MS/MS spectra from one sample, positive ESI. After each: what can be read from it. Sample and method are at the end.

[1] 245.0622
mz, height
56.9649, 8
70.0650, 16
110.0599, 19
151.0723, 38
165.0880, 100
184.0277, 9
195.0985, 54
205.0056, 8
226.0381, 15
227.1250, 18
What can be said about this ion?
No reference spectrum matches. Formula: undetermined. tR 1.2 min.

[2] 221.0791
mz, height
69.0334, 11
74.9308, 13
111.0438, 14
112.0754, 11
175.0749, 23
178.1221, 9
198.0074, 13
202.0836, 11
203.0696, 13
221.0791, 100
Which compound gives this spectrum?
Possibly a dimer of the ion at 111.0438. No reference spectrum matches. Formula: undetermined. Neutral losses: H2O to 203.0696, CH2O2 to 175.0749. Small ions: 112.0754 C6H10NO+, 111.0438 C6H7O2+, 69.0334 C4H5O+. tR 1.3 min.

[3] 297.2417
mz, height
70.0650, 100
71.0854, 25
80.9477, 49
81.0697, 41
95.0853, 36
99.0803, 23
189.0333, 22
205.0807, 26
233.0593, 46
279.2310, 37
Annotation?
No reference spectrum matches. Formula: undetermined. Neutral losses: H2O to 279.2310. Small ions: 99.0803 C6H11O+, 95.0853 C7H11+, 81.0697 C6H9+, 71.0854 C5H11+, 70.0650 C4H8N+. tR 1.3 min.

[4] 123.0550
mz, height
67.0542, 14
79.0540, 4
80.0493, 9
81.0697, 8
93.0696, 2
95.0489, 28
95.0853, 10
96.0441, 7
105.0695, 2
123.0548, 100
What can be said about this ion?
Composition C6H7N2O+; not identified further. tR 1.3 min.

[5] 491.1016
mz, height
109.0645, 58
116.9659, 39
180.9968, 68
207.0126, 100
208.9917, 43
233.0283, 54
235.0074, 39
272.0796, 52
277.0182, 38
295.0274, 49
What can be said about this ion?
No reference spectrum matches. Formula: undetermined. Small ions: 109.0645 C7H9O+. tR 1.3 min.

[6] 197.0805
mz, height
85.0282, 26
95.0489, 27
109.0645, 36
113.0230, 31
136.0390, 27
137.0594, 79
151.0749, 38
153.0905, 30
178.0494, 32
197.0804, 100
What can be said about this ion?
Composition C10H13O4+; not identified further. A better scan would help confirm this. tR 1.3 min.
Peaks: 85.0282 = C4H5O2+ (C6H8O2 lost); 95.0489 = C6H7O+ (C4H6O3 lost); 109.0645 = C7H9O+ (C3H4O3 lost); 113.0230 = C5H5O3+ (C5H8O lost); 137.0594 = C8H9O2+ (C2H4O2 lost); 151.0749 = C9H11O2+ (CH2O2 lost); 153.0905 = C9H13O2+ (CO2 lost); 197.0804 = C10H13O4+ (precursor)

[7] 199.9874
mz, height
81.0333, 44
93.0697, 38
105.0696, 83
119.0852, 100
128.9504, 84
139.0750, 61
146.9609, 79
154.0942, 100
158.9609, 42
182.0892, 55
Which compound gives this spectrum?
Likely iron adduct ion: FeC5H8N2O3+. A better scan would help confirm this. tR 1.3 min.

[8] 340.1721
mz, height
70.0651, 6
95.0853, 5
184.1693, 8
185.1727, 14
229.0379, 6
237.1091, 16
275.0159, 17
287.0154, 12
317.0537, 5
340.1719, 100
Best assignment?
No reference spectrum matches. Formula: undetermined. Small ions: 95.0853 C7H11+, 70.0651 C4H8N+. tR 1.3 min.

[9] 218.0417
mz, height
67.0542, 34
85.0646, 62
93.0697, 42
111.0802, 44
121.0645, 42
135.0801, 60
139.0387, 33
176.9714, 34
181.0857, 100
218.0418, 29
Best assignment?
Likely formula C9H9NO4 ([M+Na]+, ion C9H9NNaO4+). A better scan would help confirm this. tR 1.3 min.
Peaks: 67.0542 = C5H7+ (C4H2NNaO4 lost); 93.0697 = C7H9+ (C2NNaO4 lost); 121.0645 = C8H9O+ (CNNaO3 lost); 139.0387 = C7H7O3+ (C2H2NNaO lost); 218.0418 = C9H9NNaO4+ (precursor)

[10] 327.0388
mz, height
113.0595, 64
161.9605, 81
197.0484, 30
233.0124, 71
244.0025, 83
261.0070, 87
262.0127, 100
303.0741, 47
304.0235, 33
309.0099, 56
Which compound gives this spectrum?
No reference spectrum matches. Ranked ion formulas (unconfirmed): C11H11N4O6S+ (score 0.23, explains 66%). Small ions: 113.0595 C6H9O2+. tR 1.3 min.

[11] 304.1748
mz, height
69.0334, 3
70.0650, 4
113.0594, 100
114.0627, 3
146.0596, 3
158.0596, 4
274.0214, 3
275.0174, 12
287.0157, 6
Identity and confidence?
Likely C=C(C)C(=O)OCCOCCOCCOC(=O)C(=C)C (C14H22O6, [M+NH4]+). tR 1.3 min.
Candidates for C14H22O6 [M+NH4]+, with the chance of each: C=C(C)C(=O)OCCOCCOCCOC(=O)C(=C)C (0.71); something else (0.29)
Peaks: 113.0594 = C6H9O2+ (piece *CCOC(=O)C(=C)C)

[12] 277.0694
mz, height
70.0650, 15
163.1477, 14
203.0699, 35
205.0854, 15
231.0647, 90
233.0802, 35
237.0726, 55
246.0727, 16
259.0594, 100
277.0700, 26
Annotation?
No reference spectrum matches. Formula: undetermined. Neutral losses: H2O to 259.0594, CO2 to 233.0802, CH2O2 to 231.0647, C2H2O3 to 203.0699. Small ions: 70.0650 C4H8N+. tR 1.3 min.

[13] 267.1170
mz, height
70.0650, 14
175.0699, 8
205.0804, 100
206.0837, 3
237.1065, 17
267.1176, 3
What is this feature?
Likely formula C8H16N6O3 ([M+Na]+, ion C8H16N6NaO3+). tR 1.3 min.
Candidates for C8H16N6O3 [M+Na]+, with the chance of each: COCN(COC)c1nc(N)nc(NCO)n1 (0.47); COCNc1nc(NCO)nc(NCOC)n1 (0.10); COCNc1nc(N)nc(N(CO)COC)n1 (0.05); something else (0.38)
Peaks: 70.0650 = C4H8N+ (C4H8N5NaO3 lost); 205.0804 = C6H10N6NaO+ (C2H6O2 lost); 237.1065 = C7H14N6NaO2+ (CH2O lost); 267.1176 = C8H16N6NaO3+ (precursor)

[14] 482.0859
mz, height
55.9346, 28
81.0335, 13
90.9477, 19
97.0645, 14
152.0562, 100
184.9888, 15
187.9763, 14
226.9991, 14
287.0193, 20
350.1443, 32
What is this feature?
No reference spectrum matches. Formula: undetermined. Small ions: 97.0645 C6H9O+, 81.0335 C5H5O+. tR 1.3 min.

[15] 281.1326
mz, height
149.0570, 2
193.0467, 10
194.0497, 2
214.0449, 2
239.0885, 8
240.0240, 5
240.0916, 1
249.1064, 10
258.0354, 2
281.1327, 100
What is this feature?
Composition C9H18N6NaO3+; not identified further. This ion alone may not settle the call. tR 1.3 min.

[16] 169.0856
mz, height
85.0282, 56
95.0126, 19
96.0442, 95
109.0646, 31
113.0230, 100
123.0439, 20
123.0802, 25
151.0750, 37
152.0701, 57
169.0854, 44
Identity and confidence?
Likely formula C9H12O3 ([M+H]+, ion C9H13O3+). tR 1.4 min.
Peaks: 85.0282 = C4H5O2+ (C5H8O lost); 95.0126 = C5H3O2+ (C4H10O lost); 109.0646 = C7H9O+ (C2H4O2 lost); 113.0230 = C5H5O3+ (C4H8 lost); 123.0439 = C7H7O2+ (C2H6O lost); 123.0802 = C8H11O+ (CH2O2 lost); 151.0750 = C9H11O2+ (H2O lost); 169.0854 = C9H13O3+ (precursor)

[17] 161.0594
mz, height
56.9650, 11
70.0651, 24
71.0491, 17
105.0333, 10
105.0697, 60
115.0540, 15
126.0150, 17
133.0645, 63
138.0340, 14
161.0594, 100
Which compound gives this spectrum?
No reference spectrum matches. Formula: undetermined. Neutral losses: CO to 133.0645, CH2O2 to 115.0540. Small ions: 115.0540 C9H7+, 105.0697 C8H9+, 70.0651 C4H8N+. tR 1.4 min.

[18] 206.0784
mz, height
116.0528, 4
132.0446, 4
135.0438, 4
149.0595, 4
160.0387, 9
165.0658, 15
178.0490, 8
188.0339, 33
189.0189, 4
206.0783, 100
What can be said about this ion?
Best ion formula, uncertain: C9H13NNaO3+. This ion alone may not settle the call. tR 1.4 min.

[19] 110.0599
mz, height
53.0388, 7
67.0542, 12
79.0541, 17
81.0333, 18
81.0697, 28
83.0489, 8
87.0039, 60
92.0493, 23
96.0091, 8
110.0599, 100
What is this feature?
Likely formula C6H7NO ([M+H]+, ion C6H8NO+). tR 1.4 min.

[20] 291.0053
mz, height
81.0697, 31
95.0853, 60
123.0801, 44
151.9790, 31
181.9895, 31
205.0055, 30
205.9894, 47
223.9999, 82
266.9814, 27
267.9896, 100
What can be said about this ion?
Likely iron adduct ion: FeC11H11N2O4+. A better scan would help confirm this. tR 1.4 min.

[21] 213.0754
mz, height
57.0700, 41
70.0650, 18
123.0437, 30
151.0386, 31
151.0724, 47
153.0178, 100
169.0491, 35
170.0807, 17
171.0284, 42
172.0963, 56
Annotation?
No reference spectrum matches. Formula: undetermined. Neutral losses: C3H6 to 171.0284. Small ions: 171.0284 C7H7O5+, 169.0491 C8H9O4+, 123.0437 C7H7O2+, 70.0650 C4H8N+, 57.0700 C4H9+. tR 1.4 min.

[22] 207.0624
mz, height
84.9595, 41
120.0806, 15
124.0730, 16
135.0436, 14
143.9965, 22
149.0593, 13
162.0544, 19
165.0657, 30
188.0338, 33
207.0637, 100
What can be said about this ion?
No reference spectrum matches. Formula: undetermined. tR 1.4 min.

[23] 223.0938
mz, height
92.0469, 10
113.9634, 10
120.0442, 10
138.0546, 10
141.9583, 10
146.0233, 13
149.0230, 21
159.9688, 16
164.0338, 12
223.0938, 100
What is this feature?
Best ion formula, uncertain: C10H16NaO4+. This ion alone may not settle the call. tR 1.5 min.

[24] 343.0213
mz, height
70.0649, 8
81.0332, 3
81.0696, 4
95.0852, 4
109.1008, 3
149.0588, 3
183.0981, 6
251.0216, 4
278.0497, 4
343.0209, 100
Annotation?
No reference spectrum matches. Formula: undetermined. Small ions: 109.1008 C8H13+, 95.0852 C7H11+, 81.0696 C6H9+, 81.0332 C5H5O+, 70.0649 C4H8N+. tR 1.5 min.

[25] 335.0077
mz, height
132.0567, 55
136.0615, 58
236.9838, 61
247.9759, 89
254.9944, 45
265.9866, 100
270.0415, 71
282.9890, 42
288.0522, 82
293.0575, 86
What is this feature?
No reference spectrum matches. Formula: undetermined. tR 1.5 min.

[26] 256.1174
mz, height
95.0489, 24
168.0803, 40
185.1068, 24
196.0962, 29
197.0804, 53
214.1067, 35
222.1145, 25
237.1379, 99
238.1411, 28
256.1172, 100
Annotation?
Best ion formula, uncertain: C12H18NO5+. A better scan would help confirm this. tR 1.5 min.
Peaks: 95.0489 = C6H7O+ (C6H11NO4 lost); 196.0962 = C10H14NO3+ (C2H4O2 lost); 197.0804 = C10H13O4+ (C2H5NO lost); 214.1067 = C10H16NO4+ (C2H2O lost); 256.1172 = C12H18NO5+ (precursor)

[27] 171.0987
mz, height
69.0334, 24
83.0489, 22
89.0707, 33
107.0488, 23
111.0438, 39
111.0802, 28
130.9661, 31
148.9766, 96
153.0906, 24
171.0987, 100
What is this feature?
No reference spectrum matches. Formula: undetermined. Small ions: 111.0438 C6H7O2+. tR 1.5 min.

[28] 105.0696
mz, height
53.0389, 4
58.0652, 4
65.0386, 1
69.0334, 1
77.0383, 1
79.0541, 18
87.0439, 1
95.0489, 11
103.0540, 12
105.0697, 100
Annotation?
Composition C8H9+; not identified further. tR 1.6 min.

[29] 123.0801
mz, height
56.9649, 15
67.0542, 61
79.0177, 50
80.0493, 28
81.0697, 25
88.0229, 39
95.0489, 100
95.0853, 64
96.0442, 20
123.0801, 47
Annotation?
Likely formula C8H10O ([M+H]+, ion C8H11O+). tR 1.6 min.
Peaks: 67.0542 = C5H7+ (C3H4O lost); 79.0177 = C5H3O+ (C3H8 lost); 81.0697 = C6H9+ (C2H2O lost); 95.0489 = C6H7O+ (C2H4 lost); 95.0853 = C7H11+ (CO lost); 123.0801 = C8H11O+ (precursor)

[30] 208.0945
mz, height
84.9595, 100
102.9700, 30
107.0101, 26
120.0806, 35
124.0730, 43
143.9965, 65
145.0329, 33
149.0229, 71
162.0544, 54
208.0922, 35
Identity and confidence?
Best ion formula, uncertain: C9H15NNaO3+. This ion alone may not settle the call. Much of the strong signal is not assigned to this ion. tR 1.6 min.

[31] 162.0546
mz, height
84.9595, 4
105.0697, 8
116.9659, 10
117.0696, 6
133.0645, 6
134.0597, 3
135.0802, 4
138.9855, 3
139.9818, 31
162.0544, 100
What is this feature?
Best ion formula, uncertain: C9H8NO2+. tR 1.6 min.

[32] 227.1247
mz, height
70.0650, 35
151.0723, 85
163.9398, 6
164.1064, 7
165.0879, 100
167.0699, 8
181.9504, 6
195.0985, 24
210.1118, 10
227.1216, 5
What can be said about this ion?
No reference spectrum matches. Formula: undetermined. Neutral losses: CH4O to 195.0985. Small ions: 70.0650 C4H8N+. tR 1.6 min.

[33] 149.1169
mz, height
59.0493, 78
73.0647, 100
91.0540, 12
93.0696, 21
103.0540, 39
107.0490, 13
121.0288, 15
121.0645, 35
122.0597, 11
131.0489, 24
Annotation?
Likely formula C7H16O3 ([M+H]+, ion C7H17O3+). tR 1.6 min.

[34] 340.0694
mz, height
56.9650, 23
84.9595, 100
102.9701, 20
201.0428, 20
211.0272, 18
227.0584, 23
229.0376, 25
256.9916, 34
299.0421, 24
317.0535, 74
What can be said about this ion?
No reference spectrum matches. Formula: undetermined. Neutral losses: C5H7NO3 to 211.0272. tR 1.6 min.

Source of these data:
Source given for the study: Alternaria
MS platform: Q Exactive
Extract: ethyl acetate
Time: 3 weeks
Method: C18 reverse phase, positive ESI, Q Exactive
Material: fungal culture extract
Title: Chemical and Genetic Fungal Diversity
Keywords: LCMS, ALTERNARIA
